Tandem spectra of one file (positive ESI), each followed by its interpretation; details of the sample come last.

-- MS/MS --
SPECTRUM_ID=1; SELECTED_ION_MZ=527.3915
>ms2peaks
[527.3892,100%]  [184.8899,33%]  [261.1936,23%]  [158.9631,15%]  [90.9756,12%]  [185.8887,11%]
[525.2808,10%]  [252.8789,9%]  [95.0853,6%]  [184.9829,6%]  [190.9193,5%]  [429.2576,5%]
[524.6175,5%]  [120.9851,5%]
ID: By mass alone: 95.0853 C7H11+. Retention time: 7.0 min.

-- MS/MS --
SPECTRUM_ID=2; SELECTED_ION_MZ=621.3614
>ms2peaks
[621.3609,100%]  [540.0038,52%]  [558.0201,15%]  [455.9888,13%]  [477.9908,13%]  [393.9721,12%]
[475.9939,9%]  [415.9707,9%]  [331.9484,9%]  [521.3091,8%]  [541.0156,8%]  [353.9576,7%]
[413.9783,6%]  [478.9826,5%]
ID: Ion formula probably C34H53O10+. This spectrum alone may not be enough to confirm it. Some main peaks are unassigned, so the spectrum may be mixed. Retention time: 7.0 min.

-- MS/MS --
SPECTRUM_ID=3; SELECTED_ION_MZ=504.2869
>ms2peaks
[311.1741,100%](C19H23N2O2+)  [237.1047,56%]  [255.1127,12%](C15H15N2O2+)  [184.8902,10%]  [211.1193,9%]  [312.1776,9%]
[192.9454,7%]  [471.3212,7%]  [501.3429,7%]  [161.1352,7%]  [238.1087,6%]  [312.2087,6%]
[374.1556,6%]  [437.2165,6%]
ID: Ion formula probably C30H38N3O4+. Confidence 0.53. Retention time: 6.5 min.

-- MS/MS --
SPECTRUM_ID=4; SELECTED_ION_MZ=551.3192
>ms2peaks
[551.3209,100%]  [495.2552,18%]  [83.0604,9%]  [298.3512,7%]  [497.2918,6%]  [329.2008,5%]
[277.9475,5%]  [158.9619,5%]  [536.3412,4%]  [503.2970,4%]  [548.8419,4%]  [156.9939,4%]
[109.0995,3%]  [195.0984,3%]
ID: Losses from the precursor: C4H8 to 495.2552. By mass alone: 83.0604 C4H7N2+. Retention time: 7.0 min.

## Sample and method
Sample origin: Selenomonas noxia
MS platform: maXis
Sample: material: bacterial culture; extract: methanol; method: polar C18 reverse phase, positive ESI, maXis Q-ToF; strain: Selenomonas noxia F0398; time: 72 h anaerobic incubation; medium: reinforced clostridial medium with bile salts
Data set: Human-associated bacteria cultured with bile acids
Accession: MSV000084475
